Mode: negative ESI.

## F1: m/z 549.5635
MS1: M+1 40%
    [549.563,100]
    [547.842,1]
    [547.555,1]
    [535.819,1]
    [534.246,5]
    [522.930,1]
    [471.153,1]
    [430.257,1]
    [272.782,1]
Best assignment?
Best ion formula, uncertain: C37H73O2-. A better scan would help confirm this. Observed at 466 s. Energy setting: 20.

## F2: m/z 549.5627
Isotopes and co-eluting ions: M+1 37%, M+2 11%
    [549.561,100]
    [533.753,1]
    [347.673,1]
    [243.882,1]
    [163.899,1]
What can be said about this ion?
Best ion formula, uncertain: C37H73O2-. A better scan would help confirm this. Observed at 466 s. Energy setting: 20.

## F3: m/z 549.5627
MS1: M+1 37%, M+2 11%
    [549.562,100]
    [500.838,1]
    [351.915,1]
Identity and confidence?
Best ion formula, uncertain: C37H73O2-. A better scan would help confirm this. Observed at 467 s. Energy setting: 20.

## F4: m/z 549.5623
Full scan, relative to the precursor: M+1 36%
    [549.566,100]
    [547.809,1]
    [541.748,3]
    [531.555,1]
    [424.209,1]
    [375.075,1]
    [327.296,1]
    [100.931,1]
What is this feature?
Best ion formula, uncertain: C37H73O2-. A better scan would help confirm this. Observed at 467 s. Energy setting: 20.

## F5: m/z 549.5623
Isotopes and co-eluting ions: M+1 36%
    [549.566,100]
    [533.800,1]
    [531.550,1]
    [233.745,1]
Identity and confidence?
Best ion formula, uncertain: C37H73O2-. Observed at 467 s. Energy setting: 20.

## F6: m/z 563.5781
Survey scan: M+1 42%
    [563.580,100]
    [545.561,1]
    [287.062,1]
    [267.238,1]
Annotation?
Best ion formula, uncertain: C38H75O2-. Observed at 469 s. Energy setting: 20.

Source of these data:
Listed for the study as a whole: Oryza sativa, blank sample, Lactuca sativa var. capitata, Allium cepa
MS platform: Waters Xevo G2 Q-Tof
Run details: organism: Valerianella locusta; growth med: soil (promix and vermiculite); tissue: leaf, stem
Study: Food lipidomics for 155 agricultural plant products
